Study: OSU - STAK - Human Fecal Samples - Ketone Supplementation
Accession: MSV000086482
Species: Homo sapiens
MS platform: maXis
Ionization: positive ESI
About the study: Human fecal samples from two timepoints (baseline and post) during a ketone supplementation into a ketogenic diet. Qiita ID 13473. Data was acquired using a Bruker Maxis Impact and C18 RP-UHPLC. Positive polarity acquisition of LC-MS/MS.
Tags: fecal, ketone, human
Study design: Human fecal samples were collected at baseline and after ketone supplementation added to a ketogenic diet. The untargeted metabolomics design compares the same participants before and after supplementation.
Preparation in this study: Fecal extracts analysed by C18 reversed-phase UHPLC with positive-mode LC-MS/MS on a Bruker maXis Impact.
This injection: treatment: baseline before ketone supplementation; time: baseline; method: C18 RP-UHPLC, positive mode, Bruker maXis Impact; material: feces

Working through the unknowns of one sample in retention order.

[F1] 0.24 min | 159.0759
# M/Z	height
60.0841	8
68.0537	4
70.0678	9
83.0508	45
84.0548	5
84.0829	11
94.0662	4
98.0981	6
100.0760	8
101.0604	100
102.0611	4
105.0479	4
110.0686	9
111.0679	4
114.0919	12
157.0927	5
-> Ion C6H11N2O3+, likely [M+H]+ of C6H10N2O3; structure open. Confidence 0.75.

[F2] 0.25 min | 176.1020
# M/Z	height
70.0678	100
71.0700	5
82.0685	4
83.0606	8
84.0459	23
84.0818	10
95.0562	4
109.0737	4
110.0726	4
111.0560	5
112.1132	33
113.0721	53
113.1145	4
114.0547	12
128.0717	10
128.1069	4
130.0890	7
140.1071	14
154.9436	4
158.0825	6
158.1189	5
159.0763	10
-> Mass differences fit NH3 to 159.0763. The ion is C6H14N3O3+. This scan alone may not settle the call. Much of the strong signal is not assigned to this ion.

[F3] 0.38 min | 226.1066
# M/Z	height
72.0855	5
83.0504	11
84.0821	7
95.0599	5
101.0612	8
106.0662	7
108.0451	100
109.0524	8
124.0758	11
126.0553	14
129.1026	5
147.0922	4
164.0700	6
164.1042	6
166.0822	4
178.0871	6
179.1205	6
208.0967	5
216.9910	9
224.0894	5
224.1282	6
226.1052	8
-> Ion C11H16NO4+, likely [M+H]+ of C11H15NO4; structure open. This scan alone may not settle the call. Confidence 0.75.
Structure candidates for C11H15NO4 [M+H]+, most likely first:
N-[4-(2,3-dihydroxypropoxy)phenyl]acetamide, CC(=O)Nc1ccc(OCC(O)CO)cc1 (6%)
O=c1ccc(CC2CC(O)C(CO)O2)c[nH]1 (6%)
CCOc1ccc(NC(=O)C(O)CO)cc1 (in silico) (4%)
other (84%)

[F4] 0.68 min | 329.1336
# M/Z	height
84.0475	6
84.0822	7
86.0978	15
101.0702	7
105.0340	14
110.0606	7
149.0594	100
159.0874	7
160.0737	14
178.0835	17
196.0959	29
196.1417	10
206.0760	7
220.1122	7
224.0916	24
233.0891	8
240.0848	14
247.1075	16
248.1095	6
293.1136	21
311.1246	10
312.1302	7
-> Mass differences fit H2O to 311.1246, 2 H2O to 293.1136. Ion C14H21N2O7+, likely [M+H]+ of C14H20N2O7; structure open. This scan alone may not settle the call. Confidence 0.83.

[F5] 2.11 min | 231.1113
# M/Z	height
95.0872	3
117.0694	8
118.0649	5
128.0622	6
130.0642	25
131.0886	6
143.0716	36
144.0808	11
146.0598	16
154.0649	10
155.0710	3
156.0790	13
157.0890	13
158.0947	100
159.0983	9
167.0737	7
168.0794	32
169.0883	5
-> Mass differences fit C2H5NO2 to 156.0790. Tentative composition C13H15N2O2+. This scan alone may not settle the call.

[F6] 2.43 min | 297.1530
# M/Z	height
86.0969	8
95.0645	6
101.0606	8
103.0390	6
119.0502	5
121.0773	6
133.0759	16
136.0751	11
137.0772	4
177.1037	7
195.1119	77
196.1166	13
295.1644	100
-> Tentative composition C12H25O8+. Another ion of the same compound would help confirm this. Much of the strong signal is not assigned to this ion.

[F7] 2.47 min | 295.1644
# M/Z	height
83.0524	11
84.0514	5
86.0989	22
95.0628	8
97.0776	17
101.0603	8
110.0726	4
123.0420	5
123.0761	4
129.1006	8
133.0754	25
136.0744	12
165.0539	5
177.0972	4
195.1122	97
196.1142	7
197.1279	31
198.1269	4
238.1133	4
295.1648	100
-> [M+H]+ of C15H22N2O4; probably H-Tyr-Leu-OH, CC(C)CC(NC(=O)C(N)Cc1ccc(O)cc1)C(=O)O or a near isomer. Likely class: Carboxylic acids and derivatives. This scan alone may not settle the call. Confidence 0.86.
Structure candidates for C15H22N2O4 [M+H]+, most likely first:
H-Tyr-Leu-OH, CC(C)CC(NC(=O)C(N)Cc1ccc(O)cc1)C(=O)O (33%)
H-Tyr-Ile-OH, CCC(C)C(NC(=O)C(N)Cc1ccc(O)cc1)C(=O)O (8%)
other (59%)

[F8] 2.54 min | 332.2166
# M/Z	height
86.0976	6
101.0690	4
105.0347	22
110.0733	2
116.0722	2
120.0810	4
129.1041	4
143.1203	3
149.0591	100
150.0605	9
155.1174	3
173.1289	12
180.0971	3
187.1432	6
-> Ion C15H30N3O5+, likely [M+H]+ of C15H29N3O5; structure open. This scan alone may not settle the call. Confidence 0.90.
Structure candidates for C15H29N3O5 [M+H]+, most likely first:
Thr-Val-Ile, CCC(C)C(NC(=O)C(NC(=O)C(N)C(C)O)C(C)C)C(=O)O (7%)
Thr-Val-Leu, CC(C)CC(NC(=O)C(NC(=O)C(N)C(C)O)C(C)C)C(=O)O (3%)
other (90%)

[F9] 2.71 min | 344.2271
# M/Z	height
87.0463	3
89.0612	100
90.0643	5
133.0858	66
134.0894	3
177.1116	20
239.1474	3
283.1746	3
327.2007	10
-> heptaethylene glycol, OCCOCCOCCOCCOCCOCCOCCO; C14H30O8, [M+NH4]+. No standard was run.

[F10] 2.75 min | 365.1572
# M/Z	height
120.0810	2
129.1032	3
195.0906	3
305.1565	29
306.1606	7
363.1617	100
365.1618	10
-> Tentative composition C14H30KO8+. Another ion of the same compound would help confirm this. Much of the strong signal is not assigned to this ion.

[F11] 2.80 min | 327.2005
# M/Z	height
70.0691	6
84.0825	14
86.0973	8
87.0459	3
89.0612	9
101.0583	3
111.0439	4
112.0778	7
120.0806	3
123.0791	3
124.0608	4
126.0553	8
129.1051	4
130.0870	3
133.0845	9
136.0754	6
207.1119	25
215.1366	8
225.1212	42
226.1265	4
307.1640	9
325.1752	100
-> By mass alone: 126.0553 C6H8NO2+, 86.0973 C5H12N+.

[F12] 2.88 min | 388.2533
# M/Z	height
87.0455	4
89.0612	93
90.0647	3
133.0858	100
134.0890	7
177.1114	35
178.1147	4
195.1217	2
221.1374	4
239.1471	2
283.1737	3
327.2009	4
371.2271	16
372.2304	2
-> Mass differences fit NH3 to 371.2271. Likely Octaethylene glycol, OCCOCCOCCOCCOCCOCCOCCOCCO (C16H34O9, [M+NH4]+). Likely class: Organooxygen compounds. Confidence 0.89.
Structure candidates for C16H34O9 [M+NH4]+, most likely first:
Octaethylene glycol, OCCOCCOCCOCCOCCOCCOCCOCCO (89%)
other (11%)

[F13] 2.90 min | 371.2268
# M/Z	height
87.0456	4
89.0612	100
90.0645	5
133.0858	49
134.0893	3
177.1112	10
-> The ion is C16H35O9+. Another ion of the same compound would help confirm this.

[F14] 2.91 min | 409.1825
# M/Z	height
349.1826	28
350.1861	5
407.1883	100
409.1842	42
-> Tentative composition C16H34KO9+. Another ion of the same compound would help confirm this. Much of the strong signal is not assigned to this ion.

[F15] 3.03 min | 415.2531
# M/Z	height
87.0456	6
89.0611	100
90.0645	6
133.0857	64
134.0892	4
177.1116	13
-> The ion is C18H39O10+. This scan alone may not settle the call.

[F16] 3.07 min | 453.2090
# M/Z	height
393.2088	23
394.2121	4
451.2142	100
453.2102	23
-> Tentative composition C18H38KO10+. Another ion of the same compound would help confirm this. Much of the strong signal is not assigned to this ion.

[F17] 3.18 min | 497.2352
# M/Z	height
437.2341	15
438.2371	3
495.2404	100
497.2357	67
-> Tentative composition C20H42KO11+. Another ion of the same compound would help confirm this.

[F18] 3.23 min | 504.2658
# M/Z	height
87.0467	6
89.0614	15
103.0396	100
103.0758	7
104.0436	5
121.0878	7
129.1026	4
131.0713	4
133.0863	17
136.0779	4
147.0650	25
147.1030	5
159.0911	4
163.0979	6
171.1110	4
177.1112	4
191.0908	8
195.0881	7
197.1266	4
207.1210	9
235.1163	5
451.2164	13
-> By mass alone: 133.0863 C6H13O3+, 103.0758 C5H11O2+, 103.0396 C4H7O3+. Commonly read as 133.0863 (polyethylene glycol unit), though other structures fit.

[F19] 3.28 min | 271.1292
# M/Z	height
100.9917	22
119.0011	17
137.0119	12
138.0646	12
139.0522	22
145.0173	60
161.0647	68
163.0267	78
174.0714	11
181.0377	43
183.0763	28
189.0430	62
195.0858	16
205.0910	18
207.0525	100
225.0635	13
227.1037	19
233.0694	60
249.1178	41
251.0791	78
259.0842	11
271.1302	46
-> Likely calcium adduct ion: CaC9H24N2O3Na+. Confidence 0.55.

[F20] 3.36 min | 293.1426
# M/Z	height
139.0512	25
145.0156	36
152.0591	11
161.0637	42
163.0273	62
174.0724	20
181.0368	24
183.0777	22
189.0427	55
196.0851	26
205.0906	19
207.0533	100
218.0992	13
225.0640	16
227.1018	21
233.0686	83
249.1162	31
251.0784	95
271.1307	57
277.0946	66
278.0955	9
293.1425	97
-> Likely calcium adduct ion: CaC15H25O3+. Confidence 0.55.

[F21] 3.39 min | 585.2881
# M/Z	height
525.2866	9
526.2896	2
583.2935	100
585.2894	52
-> The ion is C24H50KO13+. Another ion of the same compound would help confirm this. Much of the strong signal is not assigned to this ion.

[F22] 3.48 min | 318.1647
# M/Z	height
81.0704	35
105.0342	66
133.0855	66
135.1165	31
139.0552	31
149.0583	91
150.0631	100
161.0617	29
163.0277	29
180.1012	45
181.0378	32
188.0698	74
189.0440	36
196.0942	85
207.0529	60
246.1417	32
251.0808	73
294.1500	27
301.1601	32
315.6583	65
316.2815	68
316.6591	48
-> Tentative composition C13H24N3O6+. The call may need more than this one scan. Confidence 0.72.
